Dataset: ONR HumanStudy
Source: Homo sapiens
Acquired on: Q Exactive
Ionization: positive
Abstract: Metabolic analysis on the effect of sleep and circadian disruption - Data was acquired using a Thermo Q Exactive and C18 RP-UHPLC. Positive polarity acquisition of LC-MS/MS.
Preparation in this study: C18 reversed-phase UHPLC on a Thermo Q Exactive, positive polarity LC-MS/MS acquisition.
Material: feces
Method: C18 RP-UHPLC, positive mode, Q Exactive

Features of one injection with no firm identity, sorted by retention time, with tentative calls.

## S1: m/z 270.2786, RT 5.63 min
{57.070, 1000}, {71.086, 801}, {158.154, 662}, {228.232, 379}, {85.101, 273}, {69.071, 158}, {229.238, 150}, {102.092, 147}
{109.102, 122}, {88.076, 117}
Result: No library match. Tentative formulas, best first: C17H36NO+ (88% of fragment height). If right, neutral C17H35NO, [M+H]+. If C17H36NO+: main product ions: 228.232 C14H30NO+, 158.154 C9H20NO+, 109.102 C8H13+, 102.092 C5H12NO+, 88.076 C4H10NO+, 85.101 C6H13+, 71.086 C5H11+, 69.071 C5H9+, 57.070 C4H9+. Losses from the precursor: C3H6 to 228.232.

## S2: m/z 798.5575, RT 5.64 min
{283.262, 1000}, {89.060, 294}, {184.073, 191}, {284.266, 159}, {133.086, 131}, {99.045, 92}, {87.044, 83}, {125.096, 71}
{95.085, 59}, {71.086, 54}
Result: Probably PC 36:4;O, C44H80NO9P, as [M+H]+. A better scan would help confirm this.
Peaks: 71.086 C5H11+; 87.044 C4H7O2+; 95.085 C7H11+; 99.045 C5H7O2+; 184.073 C5H15NO4P+; 283.262 C18H35O2+

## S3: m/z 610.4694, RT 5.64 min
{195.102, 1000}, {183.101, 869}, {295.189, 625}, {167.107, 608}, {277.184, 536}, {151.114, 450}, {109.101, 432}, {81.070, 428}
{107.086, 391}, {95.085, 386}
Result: Ion formula probably C35H64NO7+.
Peaks: 81.070 C6H9+; 95.085 C7H11+; 107.086 C8H11+; 109.101 C8H13+; 167.107 C10H15O2+; 183.101 C10H15O3+; 195.102 C11H15O3+; 295.189 C17H27O4+

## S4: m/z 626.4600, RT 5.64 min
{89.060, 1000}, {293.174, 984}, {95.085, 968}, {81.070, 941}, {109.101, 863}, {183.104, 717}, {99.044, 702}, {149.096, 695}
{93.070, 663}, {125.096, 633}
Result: Ion formula probably C35H64NO8+.
Peaks: 81.070 C6H9+; 93.070 C7H9+; 95.085 C7H11+; 99.044 C5H7O2+; 109.101 C8H13+; 149.096 C10H13O+; 293.174 C17H25O4+

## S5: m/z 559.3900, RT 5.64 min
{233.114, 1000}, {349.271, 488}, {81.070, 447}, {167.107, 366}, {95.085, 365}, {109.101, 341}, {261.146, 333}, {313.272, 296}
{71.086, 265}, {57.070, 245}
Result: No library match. No formula scored well. Low-mass fragments fit 109.101 C8H13+, 81.070 C6H9+, 71.086 C5H11+, 57.070 C4H9+.

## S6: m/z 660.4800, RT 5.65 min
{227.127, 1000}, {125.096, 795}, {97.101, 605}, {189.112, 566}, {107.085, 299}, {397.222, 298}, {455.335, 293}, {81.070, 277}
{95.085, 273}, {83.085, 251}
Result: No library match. Tentative formulas, best first: C39H66NO7+ (96% of fragment height). Low-mass fragments fit 97.101 C7H13+, 83.085 C6H11+, 81.070 C6H9+.

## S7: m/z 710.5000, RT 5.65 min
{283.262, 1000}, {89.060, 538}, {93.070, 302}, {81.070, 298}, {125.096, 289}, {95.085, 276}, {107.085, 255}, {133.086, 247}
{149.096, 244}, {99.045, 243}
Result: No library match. No formula scored well. Low-mass fragments fit 95.085 C7H11+, 89.060 C4H9O2+, 81.070 C6H9+.

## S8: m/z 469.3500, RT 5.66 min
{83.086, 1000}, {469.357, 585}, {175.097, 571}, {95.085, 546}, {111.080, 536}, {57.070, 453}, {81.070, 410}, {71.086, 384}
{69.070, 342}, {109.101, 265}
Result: Ion formula probably C27H49O6+.
Peaks: 57.070 C4H9+; 69.070 C5H9+; 71.086 C5H11+; 81.070 C6H9+; 83.086 C6H11+; 95.085 C7H11+; 109.101 C8H13+; 111.080 C7H11O+; 175.097 C8H15O4+; 469.357 C27H49O6+ (precursor)

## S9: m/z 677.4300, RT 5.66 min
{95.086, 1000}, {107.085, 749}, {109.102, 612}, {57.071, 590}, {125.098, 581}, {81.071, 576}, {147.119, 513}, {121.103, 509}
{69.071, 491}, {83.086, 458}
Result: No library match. No formula scored well. Low-mass fragments fit 121.103 C9H13+, 109.102 C8H13+, 95.086 C7H11+, 83.086 C6H11+, 81.071 C6H9+, 69.071 C5H9+, 57.071 C4H9+.

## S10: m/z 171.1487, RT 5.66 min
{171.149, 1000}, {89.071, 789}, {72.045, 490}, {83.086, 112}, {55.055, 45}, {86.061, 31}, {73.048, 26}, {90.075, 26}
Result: C9H19N2O+; most likely C9H18N2O as [M+H]+. No structure assigned.
Peaks: 55.055 C4H7+; 72.045 C3H6NO+ (loss of C6H13N); 83.086 C6H11+ (loss of C3H8N2O); 89.071 C3H9N2O+ (loss of C6H10); 171.149 C9H19N2O+ (precursor)
Ranked candidates for C9H18N2O [M+H]+: 3-Cyclohexyl-1,1-dimethylurea, CN(C)C(=O)NC1CCCCC1 0.28; other 0.72

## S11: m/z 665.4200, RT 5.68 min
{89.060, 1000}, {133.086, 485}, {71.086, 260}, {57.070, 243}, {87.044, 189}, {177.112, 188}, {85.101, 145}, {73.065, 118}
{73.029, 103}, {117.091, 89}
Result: Ion formula probably C35H62NaO10+.
Peaks: 57.070 C4H9+; 71.086 C5H11+; 73.029 C3H5O2+; 73.065 C4H9O+; 85.101 C6H13+; 87.044 C4H7O2+; 117.091 C6H13O2+

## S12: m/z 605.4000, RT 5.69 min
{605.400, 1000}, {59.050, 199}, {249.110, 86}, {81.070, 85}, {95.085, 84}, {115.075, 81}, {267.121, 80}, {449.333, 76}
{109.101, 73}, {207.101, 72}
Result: Ion formula probably C30H62KO9+. Another ion of the same compound would help confirm this.
Peaks: 59.050 C3H7O+; 81.070 C6H9+; 95.085 C7H11+; 109.101 C8H13+; 115.075 C6H11O2+; 207.101 C12H15O3+; 605.400 C30H62KO9+ (precursor)

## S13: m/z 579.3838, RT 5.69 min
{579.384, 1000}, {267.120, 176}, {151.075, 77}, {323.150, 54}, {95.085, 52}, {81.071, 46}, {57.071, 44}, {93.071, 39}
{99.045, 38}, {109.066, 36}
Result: C31H56NaO8+; most likely C31H56O8 as [M+Na]+. No structure assigned.
Peaks: 57.071 C4H9+; 81.071 C6H9+; 93.071 C7H9+; 95.085 C7H11+; 99.045 C5H7O2+; 109.066 C7H9O+; 151.075 C9H11O2+; 267.120 C12H20NaO5+; 579.384 C31H56NaO8+ (precursor)

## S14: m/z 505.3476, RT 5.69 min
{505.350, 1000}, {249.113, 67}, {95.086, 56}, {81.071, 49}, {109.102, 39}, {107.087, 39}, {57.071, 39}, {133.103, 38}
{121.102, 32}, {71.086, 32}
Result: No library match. Tentative formulas, best first: C30H49O6+ (90% of fragment height). Low-mass fragments fit 121.102 C9H13+, 109.102 C8H13+, 107.087 C8H11+, 95.086 C7H11+, 81.071 C6H9+, 71.086 C5H11+, 57.071 C4H9+.

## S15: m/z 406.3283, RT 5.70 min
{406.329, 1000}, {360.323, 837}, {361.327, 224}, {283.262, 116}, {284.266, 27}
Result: Ion formula probably C25H44NO3+. A better scan would help confirm this.
Peaks: 283.262 C18H35O2+; 360.323 C24H42NO+ (loss of CH2O2); 406.329 C25H44NO3+ (precursor)
Ranked candidates for C25H43NO3 [M+H]+: 2-amino-3-(4-hexadecoxyphenyl)propanoic acid, CCCCCCCCCCCCCCCCOc1ccc(CC(N)C(=O)O)cc1 0.09; 2-(hexadecylamino)-3-(4-hydroxyphenyl)propanoic acid, CCCCCCCCCCCCCCCCNC(Cc1ccc(O)cc1)C(=O)O 0.04; other 0.87

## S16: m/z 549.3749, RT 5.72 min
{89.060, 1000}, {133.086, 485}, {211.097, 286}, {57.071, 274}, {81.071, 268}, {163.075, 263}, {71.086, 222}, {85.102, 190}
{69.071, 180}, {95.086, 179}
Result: Ion formula probably C30H54NaO7+.
Peaks: 57.071 C4H9+; 69.071 C5H9+; 71.086 C5H11+; 81.071 C6H9+; 85.102 C6H13+; 95.086 C7H11+; 163.075 C10H11O2+; 211.097 C11H15O4+

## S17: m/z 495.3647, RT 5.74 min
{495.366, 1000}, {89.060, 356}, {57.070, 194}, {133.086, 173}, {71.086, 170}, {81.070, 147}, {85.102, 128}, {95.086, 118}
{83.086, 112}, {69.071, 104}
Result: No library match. Tentative formulas, best first: C29H51O6+ (95% of fragment height). Low-mass fragments fit 95.086 C7H11+, 89.060 C4H9O2+, 85.102 C6H13+, 83.086 C6H11+, 81.070 C6H9+, 71.086 C5H11+, 69.071 C5H9+, 57.070 C4H9+.

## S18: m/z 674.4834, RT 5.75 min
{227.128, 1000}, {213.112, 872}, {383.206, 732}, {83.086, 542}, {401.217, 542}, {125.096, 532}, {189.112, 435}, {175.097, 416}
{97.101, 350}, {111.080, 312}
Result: Ion formula probably C36H68NO10+.
Peaks: 83.086 C6H11+; 97.101 C7H13+; 111.080 C7H11O+; 175.097 C8H15O4+; 189.112 C9H17O4+; 213.112 C11H17O4+; 227.128 C12H19O4+; 401.217 C20H33O8+

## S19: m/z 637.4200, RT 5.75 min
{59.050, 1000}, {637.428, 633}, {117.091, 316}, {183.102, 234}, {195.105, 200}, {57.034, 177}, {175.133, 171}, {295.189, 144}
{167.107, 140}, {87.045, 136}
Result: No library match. No formula scored well. Low-mass fragments fit 87.045 C4H7O2+, 59.050 C3H7O+, 57.034 C3H5O+.

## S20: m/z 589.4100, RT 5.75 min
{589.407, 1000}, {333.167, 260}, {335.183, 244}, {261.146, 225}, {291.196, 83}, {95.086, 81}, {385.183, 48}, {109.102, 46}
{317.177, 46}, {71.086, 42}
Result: Ion formula probably C33H58NaO7+. A better scan would help confirm this.
Peaks: 71.086 C5H11+; 95.086 C7H11+; 109.102 C8H13+; 261.146 C14H22NaO3+; 291.196 C18H27O3+; 317.177 C19H25O4+; 333.167 C17H26NaO5+; 589.407 C33H58NaO7+ (precursor)

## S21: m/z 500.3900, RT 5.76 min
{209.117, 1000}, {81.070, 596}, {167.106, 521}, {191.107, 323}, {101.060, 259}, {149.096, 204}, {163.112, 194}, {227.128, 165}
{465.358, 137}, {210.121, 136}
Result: Ion formula probably C28H54NO6+. A better scan would help confirm this.
Peaks: 81.070 C6H9+; 101.060 C5H9O2+; 149.096 C10H13O+; 163.112 C11H15O+; 167.106 C10H15O2+; 191.107 C12H15O2+; 209.117 C12H17O3+; 227.128 C12H19O4+; 465.358 C28H49O5+ (loss of H2O + NH3)

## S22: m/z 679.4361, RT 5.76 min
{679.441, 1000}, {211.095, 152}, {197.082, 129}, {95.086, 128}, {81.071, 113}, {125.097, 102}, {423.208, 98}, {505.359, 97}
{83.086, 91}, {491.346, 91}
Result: Ion formula probably C36H64NaO10+.
Peaks: 81.071 C6H9+; 83.086 C6H11+; 95.086 C7H11+; 197.082 C10H13O4+; 679.441 C36H64NaO10+ (precursor)

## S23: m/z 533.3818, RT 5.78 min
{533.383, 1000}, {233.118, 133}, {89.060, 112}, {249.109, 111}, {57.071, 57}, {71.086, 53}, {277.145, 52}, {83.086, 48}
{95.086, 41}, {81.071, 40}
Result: Ion formula probably C30H54NaO6+. Another ion of the same compound would help confirm this.
Peaks: 57.071 C4H9+; 71.086 C5H11+; 81.071 C6H9+; 83.086 C6H11+; 95.086 C7H11+; 233.118 C14H17O3+; 249.109 C12H18NaO4+; 277.145 C16H21O4+; 533.383 C30H54NaO6+ (precursor)

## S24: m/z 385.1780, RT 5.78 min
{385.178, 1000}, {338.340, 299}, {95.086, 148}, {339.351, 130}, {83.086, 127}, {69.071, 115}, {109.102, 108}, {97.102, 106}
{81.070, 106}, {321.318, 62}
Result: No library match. No formula scored well. Low-mass fragments fit 109.102 C8H13+, 97.102 C7H13+, 95.086 C7H11+, 83.086 C6H11+, 81.070 C6H9+, 69.071 C5H9+.

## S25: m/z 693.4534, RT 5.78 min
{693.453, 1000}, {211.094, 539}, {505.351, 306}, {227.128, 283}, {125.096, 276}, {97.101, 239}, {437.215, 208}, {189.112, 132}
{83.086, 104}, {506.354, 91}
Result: Ion formula probably C37H66NaO10+.
Peaks: 83.086 C6H11+; 97.101 C7H13+; 189.112 C9H17O4+; 211.094 C9H16NaO4+; 227.128 C12H19O4+; 437.215 C21H34NaO8+; 693.453 C37H66NaO10+ (precursor)

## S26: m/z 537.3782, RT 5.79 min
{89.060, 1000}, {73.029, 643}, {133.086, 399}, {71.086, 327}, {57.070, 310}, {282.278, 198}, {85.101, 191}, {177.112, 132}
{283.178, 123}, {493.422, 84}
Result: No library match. No formula scored well. Low-mass fragments fit 89.060 C4H9O2+, 85.101 C6H13+, 73.029 C3H5O2+, 71.086 C5H11+, 57.070 C4H9+.

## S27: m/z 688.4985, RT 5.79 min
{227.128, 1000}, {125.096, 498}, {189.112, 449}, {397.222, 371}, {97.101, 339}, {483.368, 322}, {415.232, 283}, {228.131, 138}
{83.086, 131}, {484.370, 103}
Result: Ion formula probably C37H70NO10+.
Peaks: 83.086 C6H11+; 97.101 C7H13+; 189.112 C9H17O4+; 227.128 C12H19O4+; 415.232 C21H35O8+; 483.368 C28H51O6+

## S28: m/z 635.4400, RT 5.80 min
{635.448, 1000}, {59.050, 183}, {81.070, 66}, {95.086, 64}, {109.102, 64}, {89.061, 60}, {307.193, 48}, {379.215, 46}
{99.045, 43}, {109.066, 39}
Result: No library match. No formula scored well. Low-mass fragments fit 109.102 C8H13+, 95.086 C7H11+, 89.061 C4H9O2+, 81.070 C6H9+, 59.050 C3H7O+.

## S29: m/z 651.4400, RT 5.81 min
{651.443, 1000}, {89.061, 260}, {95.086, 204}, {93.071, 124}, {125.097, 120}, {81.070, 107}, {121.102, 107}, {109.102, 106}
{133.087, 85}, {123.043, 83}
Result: Ion formula probably C35H64NaO9+.
Peaks: 81.070 C6H9+; 93.071 C7H9+; 95.086 C7H11+; 109.102 C8H13+; 121.102 C9H13+; 651.443 C35H64NaO9+ (precursor)

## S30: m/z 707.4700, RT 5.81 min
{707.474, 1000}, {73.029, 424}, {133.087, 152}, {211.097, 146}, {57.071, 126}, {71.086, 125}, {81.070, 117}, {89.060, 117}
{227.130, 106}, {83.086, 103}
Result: Ion formula probably C35H72KO11+. Another ion of the same compound would help confirm this.
Peaks: 57.071 C4H9+; 71.086 C5H11+; 73.029 C3H5O2+; 81.070 C6H9+; 83.086 C6H11+; 89.060 C4H9O2+; 133.087 C6H13O3+; 211.097 C11H15O4+; 707.474 C35H72KO11+ (precursor)
